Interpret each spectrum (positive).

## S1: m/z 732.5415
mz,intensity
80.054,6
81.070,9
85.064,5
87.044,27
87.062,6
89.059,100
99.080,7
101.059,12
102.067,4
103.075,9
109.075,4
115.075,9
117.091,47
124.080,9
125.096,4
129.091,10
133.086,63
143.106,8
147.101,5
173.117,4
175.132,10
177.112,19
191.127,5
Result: Likely formula C36H74O13 ([M+NH4]+, ion C36H78NO13+). Class: Organooxygen compounds. (p = 0.81). Elutes at 2030 s.
Peaks: m/z 81.070 C6H9+; m/z 85.064 C5H9O+; m/z 87.044 C4H7O2+; m/z 89.059 C4H9O2+; m/z 99.080 C6H11O+; m/z 101.059 C5H9O2+; m/z 103.075 C5H11O2+; m/z 115.075 C6H11O2+; m/z 117.091 C6H13O2+; m/z 125.096 C8H13O+; m/z 129.091 C7H13O2+; m/z 133.086 C6H13O3+; m/z 143.106 C8H15O2+; m/z 147.101 C7H15O3+; m/z 173.117 C9H17O3+; m/z 175.132 C9H19O3+; m/z 177.112 C8H17O4+; m/z 191.127 C9H19O4+

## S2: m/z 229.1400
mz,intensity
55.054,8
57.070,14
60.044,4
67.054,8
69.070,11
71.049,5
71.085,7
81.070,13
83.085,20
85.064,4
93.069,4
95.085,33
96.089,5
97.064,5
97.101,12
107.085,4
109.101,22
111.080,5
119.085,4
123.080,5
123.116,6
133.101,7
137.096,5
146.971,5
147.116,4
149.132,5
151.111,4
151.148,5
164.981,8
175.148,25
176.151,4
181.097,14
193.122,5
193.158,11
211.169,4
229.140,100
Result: Ion formula probably C10H22NaO4+. This ion alone may not settle the call. (p = 0.66). Elutes at 2028 s.
Peaks: m/z 55.054 C4H7+; m/z 57.070 C4H9+; m/z 67.054 C5H7+; m/z 69.070 C5H9+; m/z 71.049 C4H7O+; m/z 71.085 C5H11+; m/z 81.070 C6H9+; m/z 83.085 C6H11+; m/z 85.064 C5H9O+; m/z 93.069 C7H9+; m/z 95.085 C7H11+; m/z 97.064 C6H9O+; m/z 97.101 C7H13+; m/z 107.085 C8H11+; m/z 109.101 C8H13+; m/z 111.080 C7H11O+; m/z 119.085 C9H11+; m/z 123.080 C8H11O+; m/z 123.116 C9H15+; m/z 133.101 C10H13+ (loss of H9NaO4); m/z 137.096 C9H13O+ (loss of CH9NaO3); m/z 151.111 C10H15O+ (loss of H7NaO3); m/z 229.140 C10H22NaO4+ (precursor)

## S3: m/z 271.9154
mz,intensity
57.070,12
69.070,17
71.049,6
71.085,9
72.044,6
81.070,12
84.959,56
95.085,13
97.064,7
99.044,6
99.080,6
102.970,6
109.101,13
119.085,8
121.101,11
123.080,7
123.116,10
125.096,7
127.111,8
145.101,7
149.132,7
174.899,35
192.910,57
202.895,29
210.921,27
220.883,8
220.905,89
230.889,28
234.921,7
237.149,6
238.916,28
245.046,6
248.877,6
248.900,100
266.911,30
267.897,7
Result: Small ions: 71.085 C5H11+, 71.049 C4H7O+, 69.070 C5H9+, 57.070 C4H9+. Elutes at 2031 s.

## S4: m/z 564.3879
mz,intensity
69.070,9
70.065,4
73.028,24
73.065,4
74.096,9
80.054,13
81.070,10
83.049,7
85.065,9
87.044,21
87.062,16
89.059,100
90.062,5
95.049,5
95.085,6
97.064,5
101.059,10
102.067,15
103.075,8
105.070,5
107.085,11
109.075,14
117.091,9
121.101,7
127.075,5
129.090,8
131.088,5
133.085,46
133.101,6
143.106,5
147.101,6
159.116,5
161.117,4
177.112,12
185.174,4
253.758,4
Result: Candidate ion formulas, none certain: C32H54NO7+ (score 0.57, explains 85%). If C32H54NO7+: peaks explained: 161.117 C8H17O3+, 159.116 C12H15+, 147.101 C7H15O3+, 143.106 C8H15O2+, 133.101 C10H13+, 129.090 C7H13O2+, 127.075 C7H11O2+, 121.101 C9H13+, 117.091 C6H13O2+, 107.085 C8H11+, 105.070 C8H9+, 103.075 C5H11O2+, 101.059 C5H9O2+, 97.064 C6H9O+, 95.085 C7H11+, 95.049 C6H7O+, 87.044 C4H7O2+, 85.065 C5H9O+, 83.049 C5H7O+, 81.070 C6H9+, 73.065 C4H9O+, 73.028 C3H5O2+, 69.070 C5H9+. Elutes at 2027 s.

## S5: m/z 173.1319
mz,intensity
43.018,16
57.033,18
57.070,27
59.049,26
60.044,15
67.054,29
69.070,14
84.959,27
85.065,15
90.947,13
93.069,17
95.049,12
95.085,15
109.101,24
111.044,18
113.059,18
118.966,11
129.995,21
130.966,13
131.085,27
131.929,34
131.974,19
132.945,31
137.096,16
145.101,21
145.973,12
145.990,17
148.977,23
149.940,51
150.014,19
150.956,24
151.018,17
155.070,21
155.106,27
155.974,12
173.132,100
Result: Ion formula probably C13H17+. The call may need more than this one scan. Elutes at 2029 s.

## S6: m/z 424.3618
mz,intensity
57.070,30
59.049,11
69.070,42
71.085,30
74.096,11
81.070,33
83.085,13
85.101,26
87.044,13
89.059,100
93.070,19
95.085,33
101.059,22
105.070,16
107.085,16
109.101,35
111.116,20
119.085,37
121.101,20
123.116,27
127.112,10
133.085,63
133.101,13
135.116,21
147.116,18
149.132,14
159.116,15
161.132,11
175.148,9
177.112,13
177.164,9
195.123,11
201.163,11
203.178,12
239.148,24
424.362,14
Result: [M+NH4]+ of C22H46O6; probably Laureth-5, CCCCCCCCCCCCOCCOCCOCCOCCOCCO or a near isomer. (p = 0.76). Elutes at 2035 s.
Candidates for C22H46O6 [M+NH4]+, with the chance of each: Laureth-5, CCCCCCCCCCCCOCCOCCOCCOCCOCCO, p=0.26; CCCCCCC(C)CCCCOCCOCCOCCOCCOCCO, p=0.03; CCCCCCCCC(C)CCOCCOCCOCCOCCOCCO, p=0.03; something else, p=0.68
Peaks: m/z 57.070 C4H9+; m/z 59.049 C3H7O+; m/z 69.070 C5H9+; m/z 71.085 C5H11+; m/z 81.070 C6H9+; m/z 83.085 C6H11+; m/z 85.101 C6H13+; m/z 87.044 C4H7O2+; m/z 93.070 C7H9+; m/z 95.085 C7H11+; m/z 101.059 C5H9O2+; m/z 105.070 C8H9+; m/z 107.085 C8H11+; m/z 109.101 C8H13+; m/z 111.116 C8H15+; m/z 119.085 C9H11+; m/z 121.101 C9H13+; m/z 123.116 C9H15+; m/z 127.112 C8H15O+; m/z 133.101 C10H13+; m/z 135.116 C10H15+; m/z 147.116 C11H15+; m/z 149.132 C11H17+; m/z 159.116 C12H15+; m/z 161.132 C12H17+; m/z 175.148 C13H19+; m/z 177.164 C13H21+; m/z 195.123 C8H19O5+; m/z 201.163 C15H21+; m/z 203.178 C15H23+; m/z 239.148 C10H23O6+; m/z 424.362 C22H50NO6+ (precursor)

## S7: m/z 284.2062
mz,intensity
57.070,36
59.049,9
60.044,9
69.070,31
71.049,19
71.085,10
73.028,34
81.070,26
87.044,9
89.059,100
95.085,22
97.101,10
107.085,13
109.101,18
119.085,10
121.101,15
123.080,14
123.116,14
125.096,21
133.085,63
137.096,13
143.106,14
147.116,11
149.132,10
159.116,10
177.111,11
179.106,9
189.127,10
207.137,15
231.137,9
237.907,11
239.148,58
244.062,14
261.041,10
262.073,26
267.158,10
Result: Precursor loses C2H7N to 239.148. Small ions: 81.070 C6H9+, 73.028 C3H5O2+, 71.085 C5H11+, 71.049 C4H7O+, 69.070 C5H9+, 60.044 C2H6NO+, 59.049 C3H7O+, 57.070 C4H9+. Elutes at 2029 s.

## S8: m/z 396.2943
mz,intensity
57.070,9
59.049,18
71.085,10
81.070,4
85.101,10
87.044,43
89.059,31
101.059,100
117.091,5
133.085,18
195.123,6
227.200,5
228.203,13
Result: Likely formula C19H38O7 ([M+NH4]+, ion C19H42NO7+). (p = 0.83). Elutes at 2030 s.
Peaks: m/z 57.070 C4H9+; m/z 59.049 C3H7O+; m/z 71.085 C5H11+; m/z 81.070 C6H9+; m/z 85.101 C6H13+; m/z 87.044 C4H7O2+; m/z 89.059 C4H9O2+; m/z 101.059 C5H9O2+; m/z 117.091 C6H13O2+; m/z 133.085 C6H13O3+; m/z 195.123 C8H19O5+

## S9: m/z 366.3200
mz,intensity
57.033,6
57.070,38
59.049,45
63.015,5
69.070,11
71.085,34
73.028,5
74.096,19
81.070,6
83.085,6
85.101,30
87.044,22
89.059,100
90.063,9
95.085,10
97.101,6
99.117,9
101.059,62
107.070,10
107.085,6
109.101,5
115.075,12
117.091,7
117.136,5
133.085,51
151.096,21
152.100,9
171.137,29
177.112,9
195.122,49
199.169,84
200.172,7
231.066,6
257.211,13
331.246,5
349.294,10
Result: [M+NH4]+ of C19H40O5; a weak lead is 2-[2-[2-(2-undecoxyethoxy)ethoxy]ethoxy]ethanol, CCCCCCCCCCCOCCOCCOCCOCCO or something close to it. Class: Organooxygen compounds. (p = 0.52). Elutes at 2034 s.
Candidates for C19H40O5 [M+NH4]+, with the chance of each: 2-[2-[2-(2-undecoxyethoxy)ethoxy]ethoxy]ethanol, CCCCCCCCCCCOCCOCCOCCOCCO, p=0.14; something else, p=0.86
Peaks: m/z 57.033 C3H5O+; m/z 57.070 C4H9+; m/z 59.049 C3H7O+; m/z 69.070 C5H9+; m/z 71.085 C5H11+; m/z 73.028 C3H5O2+; m/z 81.070 C6H9+; m/z 83.085 C6H11+; m/z 85.101 C6H13+; m/z 87.044 C4H7O2+; m/z 95.085 C7H11+; m/z 97.101 C7H13+; m/z 99.117 C7H15+; m/z 101.059 C5H9O2+; m/z 107.070 C4H11O3+; m/z 107.085 C8H11+; m/z 109.101 C8H13+; m/z 115.075 C6H11O2+; m/z 117.091 C6H13O2+; m/z 151.096 C6H15O4+; m/z 171.137 C10H19O2+; m/z 195.122 C8H19O5+; m/z 199.169 C12H23O2+; m/z 349.294 C19H41O5+ (loss of NH3)

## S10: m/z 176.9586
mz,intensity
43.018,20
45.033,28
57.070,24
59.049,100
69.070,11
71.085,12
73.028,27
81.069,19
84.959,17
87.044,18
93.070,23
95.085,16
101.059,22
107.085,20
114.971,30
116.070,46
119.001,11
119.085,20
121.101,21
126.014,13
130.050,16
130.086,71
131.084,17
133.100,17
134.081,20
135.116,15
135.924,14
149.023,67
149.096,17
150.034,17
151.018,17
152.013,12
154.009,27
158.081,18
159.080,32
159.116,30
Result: Not annotated. Elutes at 2028 s.

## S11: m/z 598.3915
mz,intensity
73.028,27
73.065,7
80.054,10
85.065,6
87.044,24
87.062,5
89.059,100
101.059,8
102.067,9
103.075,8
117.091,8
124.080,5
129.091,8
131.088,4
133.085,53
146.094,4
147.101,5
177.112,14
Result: Small ions: 147.101 C7H15O3+, 133.085 C6H13O3+, 129.091 C7H13O2+, 117.091 C6H13O2+, 103.075 C5H11O2+, 101.059 C5H9O2+, 89.059 C4H9O2+, 87.044 C4H7O2+, 85.065 C5H9O+, 73.065 C4H9O+, 73.028 C3H5O2+. Candidate ion formulas, none certain: C32H56NO9+ (score 0.24, explains 83%). Elutes at 2033 s.

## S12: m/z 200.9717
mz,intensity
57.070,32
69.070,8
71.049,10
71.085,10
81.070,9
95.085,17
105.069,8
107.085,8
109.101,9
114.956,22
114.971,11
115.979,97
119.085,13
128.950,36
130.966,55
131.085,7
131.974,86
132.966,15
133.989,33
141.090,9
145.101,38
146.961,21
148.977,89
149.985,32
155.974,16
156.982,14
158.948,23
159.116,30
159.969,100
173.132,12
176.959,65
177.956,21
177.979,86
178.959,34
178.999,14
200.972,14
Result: Reads as inorganic or metal-containing ion. (p = 0.80). Elutes at 2036 s.

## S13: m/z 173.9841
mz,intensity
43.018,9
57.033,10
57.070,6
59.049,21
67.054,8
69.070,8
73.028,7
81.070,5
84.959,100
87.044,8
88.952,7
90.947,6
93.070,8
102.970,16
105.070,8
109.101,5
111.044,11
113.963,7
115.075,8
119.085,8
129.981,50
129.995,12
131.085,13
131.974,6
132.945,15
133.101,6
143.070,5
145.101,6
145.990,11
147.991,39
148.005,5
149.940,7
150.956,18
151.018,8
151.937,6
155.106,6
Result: Precursor loses CO to 145.990, CO2 to 129.995. Small ions: 43.018 C2H3O+. Elutes at 2028 s.

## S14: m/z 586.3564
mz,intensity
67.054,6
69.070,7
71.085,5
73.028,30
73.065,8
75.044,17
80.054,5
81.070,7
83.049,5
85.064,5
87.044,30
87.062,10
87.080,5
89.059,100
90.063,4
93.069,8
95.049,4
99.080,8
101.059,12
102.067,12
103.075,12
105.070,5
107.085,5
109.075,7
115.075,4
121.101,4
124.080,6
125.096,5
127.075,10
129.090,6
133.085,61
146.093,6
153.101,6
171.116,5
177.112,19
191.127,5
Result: Ion formula probably C30H52NO10+. (p = 0.64). Elutes at 2028 s.
Peaks: m/z 67.054 C5H7+; m/z 69.070 C5H9+; m/z 71.085 C5H11+; m/z 73.028 C3H5O2+; m/z 73.065 C4H9O+; m/z 75.044 C3H7O2+; m/z 81.070 C6H9+; m/z 83.049 C5H7O+; m/z 85.064 C5H9O+; m/z 87.044 C4H7O2+; m/z 87.080 C5H11O+; m/z 89.059 C4H9O2+; m/z 93.069 C7H9+; m/z 95.049 C6H7O+; m/z 99.080 C6H11O+; m/z 101.059 C5H9O2+; m/z 103.075 C5H11O2+; m/z 105.070 C8H9+; m/z 107.085 C8H11+; m/z 115.075 C6H11O2+; m/z 121.101 C9H13+; m/z 125.096 C8H13O+; m/z 127.075 C7H11O2+; m/z 129.090 C7H13O2+; m/z 133.085 C6H13O3+; m/z 171.116 C13H15+; m/z 177.112 C8H17O4+; m/z 191.127 C9H19O4+

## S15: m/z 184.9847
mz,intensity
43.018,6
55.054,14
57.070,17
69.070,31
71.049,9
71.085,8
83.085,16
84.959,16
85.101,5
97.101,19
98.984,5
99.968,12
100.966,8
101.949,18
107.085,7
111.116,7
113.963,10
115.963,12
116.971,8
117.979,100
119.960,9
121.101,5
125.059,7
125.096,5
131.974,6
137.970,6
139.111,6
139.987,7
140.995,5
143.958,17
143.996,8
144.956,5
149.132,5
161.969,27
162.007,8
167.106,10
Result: Small ions: 43.018 C2H3O+. Elutes at 2028 s.

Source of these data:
Organism or sample type: Archangium primigenium
Acquired on: Orbitrap Fusion
Method: Orbitrap Fusion
Title: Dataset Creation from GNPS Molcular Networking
Keywords: Archangium
Accession: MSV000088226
